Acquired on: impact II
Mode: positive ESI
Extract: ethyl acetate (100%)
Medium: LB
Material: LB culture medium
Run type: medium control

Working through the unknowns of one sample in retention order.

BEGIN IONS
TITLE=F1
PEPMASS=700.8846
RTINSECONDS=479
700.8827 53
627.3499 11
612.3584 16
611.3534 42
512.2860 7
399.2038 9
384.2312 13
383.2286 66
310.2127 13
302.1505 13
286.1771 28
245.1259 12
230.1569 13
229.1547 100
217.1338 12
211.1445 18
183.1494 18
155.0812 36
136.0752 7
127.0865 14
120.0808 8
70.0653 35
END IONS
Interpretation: Small ions: 70.0653 C4H8N+. Often a marker: 70.0653 (proline immonium); isomers are possible. No formula scored well. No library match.

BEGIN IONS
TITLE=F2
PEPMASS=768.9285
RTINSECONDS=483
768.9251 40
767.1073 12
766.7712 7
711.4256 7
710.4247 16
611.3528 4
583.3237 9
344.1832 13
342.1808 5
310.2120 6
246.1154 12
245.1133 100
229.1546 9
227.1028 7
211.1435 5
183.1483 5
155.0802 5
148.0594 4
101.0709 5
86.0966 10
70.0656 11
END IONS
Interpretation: Small ions: 101.0709 C4H9N2O+, 86.0966 C5H12N+, 70.0656 C4H8N+. No formula scored well. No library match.

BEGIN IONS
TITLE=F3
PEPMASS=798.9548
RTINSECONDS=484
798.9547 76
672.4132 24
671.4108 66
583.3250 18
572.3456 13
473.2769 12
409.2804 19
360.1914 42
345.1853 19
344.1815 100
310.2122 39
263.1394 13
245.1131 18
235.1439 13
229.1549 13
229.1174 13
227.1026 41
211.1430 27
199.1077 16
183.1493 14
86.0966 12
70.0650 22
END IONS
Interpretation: Small ions: 86.0966 C5H12N+, 70.0650 C4H8N+. Often a marker: 70.0650 (proline immonium); isomers are possible. No formula scored well. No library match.

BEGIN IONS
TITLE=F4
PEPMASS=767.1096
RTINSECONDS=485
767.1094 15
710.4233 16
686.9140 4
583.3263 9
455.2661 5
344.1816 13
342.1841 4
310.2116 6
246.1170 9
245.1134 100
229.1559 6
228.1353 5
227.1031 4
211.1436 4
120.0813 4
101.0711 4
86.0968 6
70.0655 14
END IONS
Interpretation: Small ions: 86.0968 C5H12N+, 70.0655 C4H8N+. No formula scored well. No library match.

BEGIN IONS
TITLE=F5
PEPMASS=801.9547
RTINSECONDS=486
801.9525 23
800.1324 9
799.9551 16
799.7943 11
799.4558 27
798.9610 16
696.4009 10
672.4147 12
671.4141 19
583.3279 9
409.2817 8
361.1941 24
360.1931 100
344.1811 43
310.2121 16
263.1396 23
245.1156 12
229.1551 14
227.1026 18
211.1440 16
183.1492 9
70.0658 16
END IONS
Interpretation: Small ions: 70.0658 C4H8N+. Often a marker: 70.0658 (proline immonium); isomers are possible. No formula scored well. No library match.

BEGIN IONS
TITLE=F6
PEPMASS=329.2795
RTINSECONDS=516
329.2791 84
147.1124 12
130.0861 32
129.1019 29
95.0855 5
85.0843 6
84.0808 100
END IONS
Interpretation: Fragment formulas: 147.1124 C6H15N2O2+, 130.0861 C6H12NO2+, 129.1019 C6H13N2O+, 84.0808 C5H10N+. [M+H]+ of C18H36N2O3; a weak lead is Lauroyl Lysine, CCCCCCCCCCCC(=O)NCCCCC(N)C(=O)O or something close to it. Confidence 0.63.
Candidates for C18H36N2O3 [M+H]+, with the chance of each: Lauroyl Lysine, CCCCCCCCCCCC(=O)NCCCCC(N)C(=O)O, p=0.63 | Lys-C12:0, CCCCCCCCCCCC(=O)NC(CCCCN)C(=O)O, p=0.10 | something else, p=0.27

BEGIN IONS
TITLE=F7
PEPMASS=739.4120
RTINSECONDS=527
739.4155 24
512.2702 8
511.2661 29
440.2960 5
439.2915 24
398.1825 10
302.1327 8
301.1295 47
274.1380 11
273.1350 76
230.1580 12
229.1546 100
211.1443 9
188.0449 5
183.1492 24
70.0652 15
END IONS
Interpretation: Fragment formulas: 511.2661 C26H35N6O5+, 273.1350 C14H17N4O2+, 70.0652 C4H8N+. C37H55N8O8+; most likely C37H54N8O8 as [M+H]+. No structure assigned. Confidence 0.84.

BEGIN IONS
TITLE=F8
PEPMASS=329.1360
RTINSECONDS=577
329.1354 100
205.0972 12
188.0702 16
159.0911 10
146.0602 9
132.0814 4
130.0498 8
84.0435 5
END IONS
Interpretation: Small ions: 159.0911 C10H11N2+, 132.0814 C9H10N+, 130.0498 C5H8NO3+. Often a marker: 159.0911 (tryptophan immonium); isomers are possible. Tentative formulas, best first: C15H17N6O3+, score 0.18. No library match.

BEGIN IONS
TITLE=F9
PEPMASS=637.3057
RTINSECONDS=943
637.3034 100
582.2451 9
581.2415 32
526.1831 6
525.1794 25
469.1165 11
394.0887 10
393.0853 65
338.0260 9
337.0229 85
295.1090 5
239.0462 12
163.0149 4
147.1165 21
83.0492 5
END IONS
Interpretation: Fragments: 581.2415 C29H43O8P2+, 525.1794 C25H35O8P2+, 393.0853 C15H23O8P2+, 337.0229 C11H15O8P2+. Ion formula probably C33H51O8P2+. Confidence 0.58.
Candidates for C33H50O8P2 [M+H]+, with the chance of each: CC(C)(C)c1ccc(OP2(=O)OCC3(CO2)COP(=O)(Oc2ccc(C(C)(C)C)cc2C(C)(C)C)OC3)c(C(C)(C)C)c1, p=0.47 | something else, p=0.53

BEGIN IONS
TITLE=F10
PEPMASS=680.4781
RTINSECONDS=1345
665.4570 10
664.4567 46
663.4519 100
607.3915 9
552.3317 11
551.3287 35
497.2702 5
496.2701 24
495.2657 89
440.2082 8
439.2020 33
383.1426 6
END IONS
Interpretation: Mass differences fit NH3 to 663.4519. Fragment formulas: 663.4519 C42H64O4P+, 551.3287 C34H48O4P+, 495.2657 C30H40O4P+. Likely Tris(2,4-di-tert-butylphenyl)phosphate, CC(C)(C)c1ccc(OP(=O)(Oc2ccc(C(C)(C)C)cc2C(C)(C)C)Oc2ccc(C(C)(C)C)cc2C(C)(C)C)c(C(C)(C)C)c1 (C42H63O4P, [M+NH4]+). Confidence 0.78.
Candidates for C42H63O4P [M+NH4]+, with the chance of each: Tris(2,4-di-tert-butylphenyl)phosphate, CC(C)(C)c1ccc(OP(=O)(Oc2ccc(C(C)(C)C)cc2C(C)(C)C)Oc2ccc(C(C)(C)C)cc2C(C)(C)C)c(C(C)(C)C)c1, p=0.78 | something else, p=0.22
